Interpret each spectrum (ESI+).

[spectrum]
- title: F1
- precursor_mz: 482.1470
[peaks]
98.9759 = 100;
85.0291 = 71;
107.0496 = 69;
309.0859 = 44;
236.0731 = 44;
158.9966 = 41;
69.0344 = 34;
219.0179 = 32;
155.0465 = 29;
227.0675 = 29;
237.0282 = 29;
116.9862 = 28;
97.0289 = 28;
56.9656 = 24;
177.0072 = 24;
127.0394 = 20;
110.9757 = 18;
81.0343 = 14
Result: By mass alone: 127.0394 C6H7O3+, 107.0496 C7H7O+, 97.0289 C5H5O2+, 85.0291 C4H5O2+, 81.0343 C5H5O+. No formula scored well. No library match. Energy setting: 27.5.

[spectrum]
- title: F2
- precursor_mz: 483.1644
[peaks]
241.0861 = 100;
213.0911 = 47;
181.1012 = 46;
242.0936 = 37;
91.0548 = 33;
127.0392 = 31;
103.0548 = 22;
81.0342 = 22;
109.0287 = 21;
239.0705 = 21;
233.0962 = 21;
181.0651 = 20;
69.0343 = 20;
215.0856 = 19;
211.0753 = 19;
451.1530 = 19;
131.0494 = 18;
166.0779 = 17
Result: By mass alone: 127.0392 C6H7O3+, 109.0287 C6H5O2+, 103.0548 C8H7+, 91.0548 C7H7+, 81.0342 C5H5O+. Possible markers: 91.0548 (benzyl or tropylium). Ranked ion formulas (unconfirmed): C18H31N2O11S+ 0.09. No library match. Energy setting: 27.5.

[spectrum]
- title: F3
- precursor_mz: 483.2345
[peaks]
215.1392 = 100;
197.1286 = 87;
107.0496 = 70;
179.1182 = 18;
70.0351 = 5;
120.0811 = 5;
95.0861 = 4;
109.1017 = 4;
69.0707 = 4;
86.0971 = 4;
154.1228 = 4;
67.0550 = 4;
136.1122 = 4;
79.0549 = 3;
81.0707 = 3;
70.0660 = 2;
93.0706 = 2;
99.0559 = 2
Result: By mass alone: 107.0496 C7H7O+. Ranked ion formulas (unconfirmed): C23H35N2O9+ 0.15. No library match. Energy setting: 27.5.

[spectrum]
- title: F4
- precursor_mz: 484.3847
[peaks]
89.0604 = 100 C4H9O2+;
133.0861 = 50 C6H13O3+;
71.0864 = 26 C5H11+;
85.1019 = 24 C6H13+;
57.0708 = 24 C4H9+;
177.1121 = 17 C8H17O4+;
467.3592 = 12 C24H51O8+ loss of NH3;
229.2160 = 10 C14H29O2+;
327.2015 = 9 C14H31O8+ loss of C10H23N;
141.1639 = 6 C10H21+;
117.0916 = 6 C6H13O2+;
273.2427 = 5;
83.0862 = 5 C6H11+;
185.1904 = 4 C12H25O+;
73.0656 = 4 C4H9O+;
69.0706 = 3;
221.1389 = 3;
99.1175 = 3
Result: Tentatively CCCCCCCCCCOCCOCCOCCOCCOCCOCCOCCO or a related isomer (C24H50O8, [M+NH4]+). Likely class: Organooxygen compounds. Energy setting: 27.5.
Chance of each structure for C24H50O8 [M+NH4]+: CCCCCCCCCCOCCOCCOCCOCCOCCOCCOCCO: 67%; not listed: 33%

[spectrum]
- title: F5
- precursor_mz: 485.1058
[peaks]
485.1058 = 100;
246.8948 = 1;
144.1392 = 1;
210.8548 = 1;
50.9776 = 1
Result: Reads as inorganic or metal-containing ion. Energy setting: 27.5.

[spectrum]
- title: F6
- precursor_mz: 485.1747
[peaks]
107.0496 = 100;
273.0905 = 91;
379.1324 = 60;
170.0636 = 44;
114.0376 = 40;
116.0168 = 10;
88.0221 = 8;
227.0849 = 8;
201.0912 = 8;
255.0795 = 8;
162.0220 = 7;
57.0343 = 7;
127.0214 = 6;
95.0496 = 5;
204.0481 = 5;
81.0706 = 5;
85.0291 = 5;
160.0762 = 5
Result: By mass alone: 107.0496 C7H7O+, 95.0496 C6H7O+. Ranked ion formulas (unconfirmed): C25H29N2O6S+ 0.18. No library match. Energy setting: 27.5.

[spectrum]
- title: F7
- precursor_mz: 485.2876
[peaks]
313.2738 = 100 C19H37O3+ loss of C3H9O6P;
57.0707 = 24 C4H9+;
71.0863 = 13 C5H11+;
95.0859 = 9 C7H11+;
98.9845 = 9 H4O4P+;
67.0549 = 8 C5H7+;
85.1017 = 8 C6H13+;
81.0704 = 7 C6H9+;
57.0343 = 7 C3H5O+;
155.0108 = 5 C3H8O5P+;
83.0862 = 5 C6H11+;
69.0705 = 4 C5H9+;
109.1010 = 3;
285.0131 = 3;
339.2887 = 3;
55.0549 = 3;
258.1775 = 3
Result: A weak lead: LPG 16:0, C22H45O9P, [M+H]+. Energy setting: 27.5.

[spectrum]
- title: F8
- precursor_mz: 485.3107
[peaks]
81.0705 = 100 C6H9+;
95.0861 = 67 C7H11+;
107.0859 = 60 C8H11+;
93.0705 = 55 C7H9+;
109.1017 = 47 C8H13+;
121.1014 = 40 C9H13+;
85.0290 = 36 C4H5O2+;
69.0707 = 35 C5H9+;
135.1168 = 33 C10H15+;
67.0550 = 33 C5H7+;
151.1118 = 33 C10H15O+;
123.1172 = 32 C9H15+;
105.0704 = 31 C8H9+;
119.0860 = 29 C9H11+;
79.0549 = 27 C6H7+;
111.0808 = 27 C7H11O+;
133.1012 = 26 C10H13+;
149.1328 = 24 C11H17+
Result: Best ion formula, uncertain: C26H45O8+. Energy setting: 27.5.

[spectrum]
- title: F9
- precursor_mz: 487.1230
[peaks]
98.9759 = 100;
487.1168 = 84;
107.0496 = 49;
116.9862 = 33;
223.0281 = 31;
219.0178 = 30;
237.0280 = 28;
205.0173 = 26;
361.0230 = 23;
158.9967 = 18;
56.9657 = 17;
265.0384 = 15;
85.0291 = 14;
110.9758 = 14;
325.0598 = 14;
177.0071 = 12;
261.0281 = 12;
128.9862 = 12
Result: By mass alone: 107.0496 C7H7O+, 85.0291 C4H5O2+. No formula scored well. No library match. Energy setting: 27.5.

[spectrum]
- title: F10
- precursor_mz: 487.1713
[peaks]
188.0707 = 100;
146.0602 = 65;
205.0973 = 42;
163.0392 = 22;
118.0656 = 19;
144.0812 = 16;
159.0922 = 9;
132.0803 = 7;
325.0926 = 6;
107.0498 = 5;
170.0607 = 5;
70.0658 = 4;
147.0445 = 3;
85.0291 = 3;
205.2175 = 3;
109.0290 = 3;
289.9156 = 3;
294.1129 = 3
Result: Ranked ion formulas (unconfirmed): C24H27N2O9+ 0.81. If C24H27N2O9+: fragment formulas: 325.0926 C15H17O8+, 205.0973 C11H13N2O2+, 188.0707 C11H10NO2+, 170.0607 C11H8NO+, 163.0392 C9H7O3+, 159.0922 C10H11N2+, 146.0602 C9H8NO+, 144.0812 C10H10N+, 132.0803 C9H10N+, 118.0656 C8H8N+, 107.0498 C7H7O+, 70.0658 C4H8N+. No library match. Energy setting: 27.5.

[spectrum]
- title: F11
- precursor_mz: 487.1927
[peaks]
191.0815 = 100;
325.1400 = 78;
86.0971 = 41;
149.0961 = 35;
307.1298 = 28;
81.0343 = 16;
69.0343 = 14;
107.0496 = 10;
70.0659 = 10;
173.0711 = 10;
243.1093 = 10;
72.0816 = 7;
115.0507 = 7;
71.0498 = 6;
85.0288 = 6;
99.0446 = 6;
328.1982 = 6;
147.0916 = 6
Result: Losses from the precursor: C6H10O5 to 325.1400, C6H12O6 to 307.1298. By mass alone: 149.0961 C10H13O+, 147.0916 C9H11N2+, 115.0507 C4H7N2O2+, 107.0496 C7H7O+, 99.0446 C5H7O2+, 86.0971 C5H12N+, 85.0288 C4H5O2+, 81.0343 C5H5O+, 71.0498 C4H7O+. Possible markers: 86.0971 (leucine or isoleucine immonium). No formula scored well. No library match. Energy setting: 27.5.

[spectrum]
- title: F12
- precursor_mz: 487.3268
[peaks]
325.2737 = 100;
85.0291 = 68 C4H5O2+;
61.0293 = 61 C2H5O2+;
97.0290 = 57 C5H5O2+;
81.0706 = 48 C6H9+;
69.0708 = 46 C5H9+;
95.0861 = 43 C7H11+;
91.0396 = 39 C3H7O3+;
67.0551 = 38 C5H7+;
251.2370 = 32 C17H31O+;
83.0863 = 31 C6H11+;
69.0344 = 30 C4H5O+;
55.0551 = 30 C4H7+;
73.0293 = 26 C3H5O2+;
93.0705 = 24 C7H9+;
57.0344 = 23 C3H5O+;
121.1016 = 23 C9H13+;
97.1018 = 22 C7H13+
Result: Best ion formula, uncertain: C26H47O8+. Energy setting: 27.5.

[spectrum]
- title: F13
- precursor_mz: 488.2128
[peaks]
107.0496 = 100 C7H7O+;
220.1182 = 30 C9H18NO5+;
90.0556 = 8;
86.0969 = 7;
70.0660 = 3;
202.1078 = 3;
95.0497 = 2;
53.0394 = 2;
71.0761 = 2
Result: Best ion formula, uncertain: C22H34NO11+. This spectrum alone may not be enough to confirm it. Energy setting: 27.5.

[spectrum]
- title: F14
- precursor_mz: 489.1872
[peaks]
107.0496 = 100 C7H7O+;
130.0653 = 42 C9H8N+;
203.0815 = 41 C11H11N2O2+;
158.0603 = 39 C10H8NO+;
148.0758 = 37 C9H10NO+;
292.1184 = 32 C15H18NO5+ loss of C9H11NO4;
175.0870 = 28 C10H11N2O+;
383.1451 = 27 C17H23N2O8+ loss of C7H6O;
157.0763 = 26 C10H9N2+;
221.0920 = 23 C11H13N2O3+;
489.1868 = 20 C24H29N2O9+ precursor;
263.1033 = 19 C13H15N2O4+;
121.0653 = 19 C8H9O+;
183.0918 = 19 C12H11N2+;
365.1346 = 18 C17H21N2O7+ loss of C7H8O2;
217.0975 = 15 C12H13N2O2+;
144.0807 = 14 C10H10N+;
146.0600 = 14 C9H8NO+
Result: C24H29N2O9+; most likely C24H28N2O9 as [M+H]+. No structure assigned. Energy setting: 27.5.

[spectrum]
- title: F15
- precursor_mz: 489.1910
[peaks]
137.0598 = 100 C8H9O2+;
291.1016 = 57 C19H15O3+ loss of C10H14O4;
323.1277 = 46;
161.0598 = 35 C10H9O2+;
107.0496 = 26 C7H7O+;
231.0806 = 21 C17H11O+;
199.0752 = 18 C13H11O2+;
203.0858 = 17 C16H11+;
259.0753 = 13 C18H11O2+;
248.0837 = 13 C17H12O2+•;
122.0365 = 12 C7H6O2+•;
147.0441 = 12 C9H7O2+;
263.1077 = 11 C18H15O2+;
105.0704 = 10 C8H9+;
276.0786 = 8;
202.0778 = 8;
91.0548 = 7 C7H7+;
219.0809 = 7 C16H11O+
Result: C29H29O7+; most likely C29H28O7 as [M+H]+. No structure assigned. Energy setting: 27.5.

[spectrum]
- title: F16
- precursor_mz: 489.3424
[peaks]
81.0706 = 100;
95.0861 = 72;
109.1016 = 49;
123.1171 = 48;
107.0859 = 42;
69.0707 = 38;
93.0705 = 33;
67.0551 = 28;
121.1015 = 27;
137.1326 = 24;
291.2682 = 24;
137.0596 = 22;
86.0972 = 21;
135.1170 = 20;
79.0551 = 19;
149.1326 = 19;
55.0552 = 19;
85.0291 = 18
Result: By mass alone: 149.1326 C11H17+, 137.1326 C10H17+, 135.1170 C10H15+, 123.1171 C9H15+, 121.1015 C9H13+, 109.1016 C8H13+, 107.0859 C8H11+, 95.0861 C7H11+, 93.0705 C7H9+, 86.0972 C5H12N+, 85.0291 C4H5O2+, 81.0706 C6H9+. Possible markers: 86.0972 (leucine or isoleucine immonium). No formula scored well. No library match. Energy setting: 27.5.

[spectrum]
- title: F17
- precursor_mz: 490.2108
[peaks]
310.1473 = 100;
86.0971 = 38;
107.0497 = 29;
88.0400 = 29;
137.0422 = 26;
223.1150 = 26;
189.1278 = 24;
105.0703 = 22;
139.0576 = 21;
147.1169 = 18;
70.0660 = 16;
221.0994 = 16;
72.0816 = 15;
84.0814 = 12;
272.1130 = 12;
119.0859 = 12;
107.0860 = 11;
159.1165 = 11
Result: Losses from the precursor: C6H12O6 to 310.1473. By mass alone: 147.1169 C11H15+, 119.0859 C9H11+, 107.0860 C8H11+, 107.0497 C7H7O+, 105.0703 C8H9+, 88.0400 C3H6NO2+, 86.0971 C5H12N+, 84.0814 C5H10N+. Possible markers: 86.0971 (leucine or isoleucine immonium). No formula scored well. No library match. Energy setting: 27.5.

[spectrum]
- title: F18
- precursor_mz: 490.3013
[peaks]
275.2006 = 100;
293.2112 = 72 C18H29O3+ loss of C6H15NO6;
81.0706 = 57 C6H9+;
67.0551 = 26 C5H7+;
79.0549 = 23 C6H7+;
105.0704 = 23 C8H9+;
109.0651 = 21 C7H9O+;
119.0857 = 20 C9H11+;
91.0549 = 20 C7H7+;
147.1168 = 17 C11H15+;
95.0861 = 17 C7H11+;
93.0704 = 16 C7H9+;
133.1014 = 16 C10H13+;
69.0707 = 14 C5H9+;
85.0290 = 13 C4H5O2+;
95.0497 = 12 C6H7O+;
55.0551 = 12 C4H7+;
145.1015 = 10 C11H13+
Result: Best ion formula, uncertain: C24H44NO9+. Energy setting: 27.5.

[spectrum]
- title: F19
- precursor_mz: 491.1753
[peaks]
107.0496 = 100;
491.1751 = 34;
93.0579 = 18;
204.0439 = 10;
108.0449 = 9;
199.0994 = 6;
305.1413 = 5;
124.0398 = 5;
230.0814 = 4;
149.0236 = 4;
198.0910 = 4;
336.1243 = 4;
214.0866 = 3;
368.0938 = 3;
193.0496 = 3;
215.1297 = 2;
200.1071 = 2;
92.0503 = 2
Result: By mass alone: 108.0449 C6H6NO+, 107.0496 C7H7O+. Ranked ion formulas (unconfirmed): C26H27N4O4S+ 0.12. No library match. Energy setting: 27.5.

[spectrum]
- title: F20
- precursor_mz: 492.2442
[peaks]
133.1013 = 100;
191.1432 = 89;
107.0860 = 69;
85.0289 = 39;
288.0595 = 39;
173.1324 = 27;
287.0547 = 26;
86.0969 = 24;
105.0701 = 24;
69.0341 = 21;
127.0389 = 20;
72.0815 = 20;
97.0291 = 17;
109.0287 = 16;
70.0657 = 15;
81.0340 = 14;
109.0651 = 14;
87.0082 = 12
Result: Ranked ion formulas (unconfirmed): C22H38NO11+ 0.86. If C22H38NO11+: fragments: 191.1432 C13H19O+, 173.1324 C13H17+, 133.1013 C10H13+, 127.0389 C6H7O3+, 109.0651 C7H9O+, 109.0287 C6H5O2+, 107.0860 C8H11+, 105.0701 C8H9+, 97.0291 C5H5O2+, 87.0082 C3H3O3+, 85.0289 C4H5O2+, 81.0340 C5H5O+, 69.0341 C4H5O+. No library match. Energy setting: 27.5.

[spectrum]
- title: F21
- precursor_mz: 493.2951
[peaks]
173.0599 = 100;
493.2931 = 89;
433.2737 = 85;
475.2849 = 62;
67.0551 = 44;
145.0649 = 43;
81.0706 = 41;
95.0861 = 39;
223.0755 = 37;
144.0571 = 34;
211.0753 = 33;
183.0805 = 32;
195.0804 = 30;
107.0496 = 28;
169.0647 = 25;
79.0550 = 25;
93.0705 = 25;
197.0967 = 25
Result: Losses from the precursor: H2O to 475.2849. By mass alone: 145.0649 C10H9O+, 107.0496 C7H7O+, 95.0861 C7H11+, 93.0705 C7H9+, 81.0706 C6H9+, 79.0550 C6H7+. No formula scored well. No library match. Energy setting: 27.5.

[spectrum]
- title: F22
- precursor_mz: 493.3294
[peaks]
493.3290 = 100 C30H46NaO4+ precursor;
339.2897 = 8 C21H39O3+ loss of C9H7NaO;
98.9847 = 5;
155.0106 = 4;
95.0861 = 3 C7H11+;
67.0551 = 3 C5H7+;
69.0708 = 3 C5H9+;
81.0706 = 3 C6H9+;
55.0551 = 2 C4H7+;
83.0862 = 2 C6H11+;
93.0705 = 2 C7H9+;
79.0549 = 2 C6H7+;
97.1016 = 2 C7H13+;
121.1016 = 1 C9H13+;
105.0703 = 1 C8H9+;
107.0860 = 1 C8H11+;
109.1016 = 1 C8H13+;
475.2830 = 1
Result: Best ion formula, uncertain: C30H46NaO4+. Energy setting: 27.5.

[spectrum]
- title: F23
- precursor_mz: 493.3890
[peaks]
93.0705 = 100 C7H9+;
81.0706 = 98 C6H9+;
107.0861 = 81 C8H11+;
69.0707 = 80 C5H9+;
95.0862 = 78 C7H11+;
289.2897 = 68 C21H37+;
307.2999 = 59 C21H39O+ loss of C9H14O4;
57.0708 = 59 C4H9+;
83.0862 = 54 C6H11+;
149.1328 = 48 C11H17+;
317.2835 = 42;
109.1015 = 42 C8H13+;
121.1015 = 41 C9H13+;
135.1170 = 40 C10H15+;
71.0864 = 38 C5H11+;
97.1016 = 38 C7H13+;
163.1484 = 38 C12H19+;
67.0551 = 36 C5H7+
Result: Best ion formula, uncertain: C30H53O5+. Energy setting: 27.5.

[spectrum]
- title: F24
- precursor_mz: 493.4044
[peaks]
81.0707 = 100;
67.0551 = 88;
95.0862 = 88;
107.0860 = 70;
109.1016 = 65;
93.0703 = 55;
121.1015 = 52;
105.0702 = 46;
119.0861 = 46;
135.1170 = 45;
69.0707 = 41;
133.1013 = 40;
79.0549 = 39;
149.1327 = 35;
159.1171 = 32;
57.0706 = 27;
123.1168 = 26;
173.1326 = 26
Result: By mass alone: 173.1326 C13H17+, 159.1171 C12H15+, 149.1327 C11H17+, 135.1170 C10H15+, 133.1013 C10H13+, 123.1168 C9H15+, 121.1015 C9H13+, 119.0861 C9H11+, 109.1016 C8H13+, 107.0860 C8H11+, 105.0702 C8H9+, 95.0862 C7H11+, 93.0703 C7H9+, 81.0707 C6H9+, 79.0549 C6H7+, 57.0706 C4H9+. No formula scored well. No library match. Energy setting: 27.5.

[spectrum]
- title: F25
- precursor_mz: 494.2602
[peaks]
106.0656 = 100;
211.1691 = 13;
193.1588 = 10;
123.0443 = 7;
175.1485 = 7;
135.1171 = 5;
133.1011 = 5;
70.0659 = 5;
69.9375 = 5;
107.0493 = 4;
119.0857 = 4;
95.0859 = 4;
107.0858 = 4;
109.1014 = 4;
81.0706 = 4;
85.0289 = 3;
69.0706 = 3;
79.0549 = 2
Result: Ranked ion formulas (unconfirmed): C22H40NO11+ 0.73. If right, neutral C22H36O11, [M+NH4]+. If C22H40NO11+: main product ions: 211.1691 C13H23O2+, 193.1588 C13H21O+, 175.1485 C13H19+, 135.1171 C10H15+, 133.1011 C10H13+, 123.0443 C7H7O2+, 119.0857 C9H11+, 107.0493 C7H7O+, 95.0859 C7H11+. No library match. Energy setting: 27.5.

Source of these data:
Source given for the study: Bletilla striata
Instrument: Q Exactive
Study: Reference metabolome of Bletilla striata, several tissues, redundant spectra removed
